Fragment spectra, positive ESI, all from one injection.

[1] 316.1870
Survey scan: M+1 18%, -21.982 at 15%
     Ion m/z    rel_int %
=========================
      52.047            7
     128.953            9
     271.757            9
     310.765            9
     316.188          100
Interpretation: Best ion formula, uncertain: C17H27NNaO3+. A better scan would help confirm this. tR 23.1 min. CE 35.

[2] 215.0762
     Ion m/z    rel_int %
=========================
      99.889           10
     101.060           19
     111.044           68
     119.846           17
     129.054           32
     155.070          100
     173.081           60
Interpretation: Unknown. The spectrum may be mixed. tR 23.0 min. CE 35.

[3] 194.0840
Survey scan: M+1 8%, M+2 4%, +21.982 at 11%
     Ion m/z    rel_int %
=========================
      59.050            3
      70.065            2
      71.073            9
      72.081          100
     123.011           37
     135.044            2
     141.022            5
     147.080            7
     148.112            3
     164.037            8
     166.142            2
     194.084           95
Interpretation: Best ion formula, uncertain: C7H16NO3S+. tR 23.0 min. CE 35.
Peak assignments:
- 72.081: C4H10N+
- 123.011: C3H7O3S+ (loss of C4H9N)
- 164.037: C5H10NO3S+ (loss of C2H6)
- 194.084: C7H16NO3S+ precursor

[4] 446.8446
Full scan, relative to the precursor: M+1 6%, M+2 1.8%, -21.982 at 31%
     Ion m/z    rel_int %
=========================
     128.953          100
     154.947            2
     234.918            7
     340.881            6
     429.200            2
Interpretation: Reads as inorganic or metal-containing ion. tR 23.5 min. CE 35.

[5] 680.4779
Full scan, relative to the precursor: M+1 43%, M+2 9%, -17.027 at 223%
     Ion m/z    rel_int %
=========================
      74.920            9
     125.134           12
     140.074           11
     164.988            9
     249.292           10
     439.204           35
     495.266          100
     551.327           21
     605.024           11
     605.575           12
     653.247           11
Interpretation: Tentatively Tris(2,4-di-tert-butylphenyl)phosphate, CC(C)(C)c1ccc(OP(=O)(Oc2ccc(C(C)(C)C)cc2C(C)(C)C)Oc2ccc(C(C)(C)C)cc2C(C)(C)C)c(C(C)(C)C)c1 or a related isomer (C42H63O4P, [M+NH4]+). tR 23.4 min. CE 35.
Peak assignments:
- 439.204: C26H32O4P+
- 495.266: C30H40O4P+
- 551.327: C34H48O4P+
Structure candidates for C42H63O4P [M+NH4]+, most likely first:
- 43% Tris(2,4-di-tert-butylphenyl)phosphate, CC(C)(C)c1ccc(OP(=O)(Oc2ccc(C(C)(C)C)cc2C(C)(C)C)Oc2ccc(C(C)(C)C)cc2C(C)(C)C)c(C(C)(C)C)c1
- 3% tris(3,5-ditert-butylphenyl) phosphate, CC(C)(C)c1cc(OP(=O)(Oc2cc(C(C)(C)C)cc(C(C)(C)C)c2)Oc2cc(C(C)(C)C)cc(C(C)(C)C)c2)cc(C(C)(C)C)c1
- 54% something else

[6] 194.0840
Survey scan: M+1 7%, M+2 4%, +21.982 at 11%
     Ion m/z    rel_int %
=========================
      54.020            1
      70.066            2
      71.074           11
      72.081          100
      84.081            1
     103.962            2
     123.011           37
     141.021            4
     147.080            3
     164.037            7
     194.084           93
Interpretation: Best ion formula, uncertain: C7H16NO3S+. tR 23.4 min. CE 35.
Peak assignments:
- 72.081: C4H10N+
- 123.011: C3H7O3S+ (loss of C4H9N)
- 164.037: C5H10NO3S+ (loss of C2H6)
- 194.084: C7H16NO3S+ precursor

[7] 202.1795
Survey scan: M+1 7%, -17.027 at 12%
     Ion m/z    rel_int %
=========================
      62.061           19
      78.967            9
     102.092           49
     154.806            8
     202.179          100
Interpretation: [M+H]+ of C11H23NO2, probably 4-Hydroxy-1-(2-hydroxyethyl)-2,2,6,6-tetramethylpiperidine, CC1(C)CC(O)CC(C)(C)N1CCO. tR 24.0 min. CE 35.
Peak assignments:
- 62.061: C2H8NO+
- 102.092: C5H12NO+
- 202.179: C11H24NO2+ precursor
Structure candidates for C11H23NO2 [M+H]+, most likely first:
- 77% 4-Hydroxy-1-(2-hydroxyethyl)-2,2,6,6-tetramethylpiperidine, CC1(C)CC(O)CC(C)(C)N1CCO
- 3% 1-(methoxymethyl)-2,2,6,6-tetramethylpiperidin-4-ol, COCN1C(C)(C)CC(O)CC1(C)C
- 20% something else

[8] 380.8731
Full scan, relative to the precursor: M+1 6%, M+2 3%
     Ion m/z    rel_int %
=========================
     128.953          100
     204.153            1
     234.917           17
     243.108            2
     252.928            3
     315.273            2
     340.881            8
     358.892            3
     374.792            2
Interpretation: Reads as inorganic or metal-containing ion. tR 23.5 min. CE 35.

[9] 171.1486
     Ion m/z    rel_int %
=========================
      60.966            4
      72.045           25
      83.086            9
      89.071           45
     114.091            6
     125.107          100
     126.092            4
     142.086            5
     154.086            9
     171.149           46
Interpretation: Ion C9H19N2O+, likely [M+H]+ of C9H18N2O; structure open. The spectrum may be mixed. tR 23.4 min. CE 35.
Peak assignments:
- 72.045: C3H6NO+ (loss of C6H13N)
- 83.086: C6H11+ (loss of C3H8N2O)
- 89.071: C3H9N2O+ (loss of C6H10)
- 114.091: C6H12NO+ (loss of C3H7N)
- 125.107: C7H13N2+ (loss of C2H6O)
- 126.092: C7H12NO+ (loss of C2H7N)
- 171.149: C9H19N2O+ precursor

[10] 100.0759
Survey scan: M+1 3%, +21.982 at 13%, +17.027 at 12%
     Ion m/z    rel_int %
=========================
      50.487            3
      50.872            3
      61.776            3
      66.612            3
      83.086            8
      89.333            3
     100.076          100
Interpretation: Best ion formula, uncertain: C5H10NO+. May be an in-source fragment. tR 23.7 min. CE 35.

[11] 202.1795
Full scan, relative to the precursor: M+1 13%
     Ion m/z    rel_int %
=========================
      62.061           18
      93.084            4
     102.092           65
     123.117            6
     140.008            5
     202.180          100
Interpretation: [M+H]+ of C11H23NO2; best candidate, uncertain: 4-Hydroxy-1-(2-hydroxyethyl)-2,2,6,6-tetramethylpiperidine, CC1(C)CC(O)CC(C)(C)N1CCO. Likely class: Piperidines. tR 23.6 min. CE 35.
Peak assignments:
- 62.061: C2H8NO+
- 102.092: C5H12NO+
- 123.117: C9H15+ (loss of C2H9NO2)
- 202.180: C11H24NO2+ precursor
Structure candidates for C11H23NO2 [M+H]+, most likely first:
- 52% 4-Hydroxy-1-(2-hydroxyethyl)-2,2,6,6-tetramethylpiperidine, CC1(C)CC(O)CC(C)(C)N1CCO
- 4% 1-(2-hydroxyethyl)-2,2,5,6-tetramethylpiperidin-4-ol, CC1C(O)CC(C)(C)N(CCO)C1C
- 4% 1-(2-hydroxyethyl)-2,2,5,5-tetramethylpiperidin-4-ol, CC1(C)CN(CCO)C(C)(C)CC1O
- 40% something else

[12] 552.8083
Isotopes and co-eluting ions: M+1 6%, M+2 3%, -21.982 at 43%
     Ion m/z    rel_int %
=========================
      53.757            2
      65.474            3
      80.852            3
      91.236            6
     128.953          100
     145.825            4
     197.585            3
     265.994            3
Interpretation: Reads as inorganic or metal-containing ion. A better scan would help confirm this. tR 23.5 min. CE 35.

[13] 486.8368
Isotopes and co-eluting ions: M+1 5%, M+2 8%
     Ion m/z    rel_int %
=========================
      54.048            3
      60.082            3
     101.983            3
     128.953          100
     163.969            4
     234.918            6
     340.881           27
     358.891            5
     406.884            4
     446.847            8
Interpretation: Reads as inorganic or metal-containing ion. tR 24.0 min. CE 35.

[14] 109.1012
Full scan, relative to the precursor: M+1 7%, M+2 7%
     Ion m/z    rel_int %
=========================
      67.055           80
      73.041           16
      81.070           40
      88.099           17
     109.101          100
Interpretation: Composition C8H13+; not identified further. A better scan would help confirm this. tR 23.6 min. CE 35.
Peak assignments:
- 67.055: C5H7+ (loss of C3H6)
- 81.070: C6H9+ (loss of C2H4)
- 109.101: C8H13+ precursor

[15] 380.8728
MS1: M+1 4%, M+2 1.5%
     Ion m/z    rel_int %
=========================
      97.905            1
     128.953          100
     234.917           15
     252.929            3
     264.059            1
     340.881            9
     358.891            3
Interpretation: Reads as inorganic or metal-containing ion. tR 23.9 min. CE 35.

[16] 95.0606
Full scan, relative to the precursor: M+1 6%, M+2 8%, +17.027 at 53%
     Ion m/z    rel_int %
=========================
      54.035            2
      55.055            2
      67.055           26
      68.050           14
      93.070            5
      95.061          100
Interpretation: Ion C5H7N2+, likely [M+H]+ of C5H6N2; structure open. tR 23.3 min. CE 35.

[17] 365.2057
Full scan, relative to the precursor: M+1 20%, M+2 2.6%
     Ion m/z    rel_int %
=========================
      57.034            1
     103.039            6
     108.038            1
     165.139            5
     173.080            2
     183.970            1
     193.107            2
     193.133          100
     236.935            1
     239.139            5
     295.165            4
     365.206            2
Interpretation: Candidate ion formulas, none certain: C19H29N2O5+, score 0.82. Top candidate: [M+H]+ of C19H28N2O5. Under C19H29N2O5+: assigned ions: 239.139 C12H19N2O3+, 193.133 C11H17N2O+, 165.139 C10H17N2+, 103.039 C4H7O3+. tR 23.0 min. CE 35.

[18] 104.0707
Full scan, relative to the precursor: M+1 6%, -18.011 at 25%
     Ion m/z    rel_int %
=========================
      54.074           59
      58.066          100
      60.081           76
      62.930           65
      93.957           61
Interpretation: Best ion formula, uncertain: C4H10NO2+. tR 23.8 min. CE 35.

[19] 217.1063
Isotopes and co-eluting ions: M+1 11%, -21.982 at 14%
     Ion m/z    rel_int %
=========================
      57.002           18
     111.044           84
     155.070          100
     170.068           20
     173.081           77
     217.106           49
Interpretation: Best ion formula, uncertain: C10H17O5+. tR 23.6 min. CE 35.
Peak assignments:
- 111.044: C6H7O2+
- 155.070: C8H11O3+ (loss of C2H6O2)
- 173.081: C8H13O4+ (loss of C2H4O)
- 217.106: C10H17O5+ precursor

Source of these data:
Source: Mus musculus
MS platform: Thermo Q Exactive Orbitrap
Preparation in this study: Tissue homogenized in cold 80% methanol, dried, reconstituted in 50% acetonitrile; HILIC (ZIC-pHILIC) on Vanquish UHPLC with Q Exactive, polarity switching, 13C-glucose tracing.
Material: placenta
Method: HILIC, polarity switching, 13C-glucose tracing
Genotype: Akita (diabetic dam)
This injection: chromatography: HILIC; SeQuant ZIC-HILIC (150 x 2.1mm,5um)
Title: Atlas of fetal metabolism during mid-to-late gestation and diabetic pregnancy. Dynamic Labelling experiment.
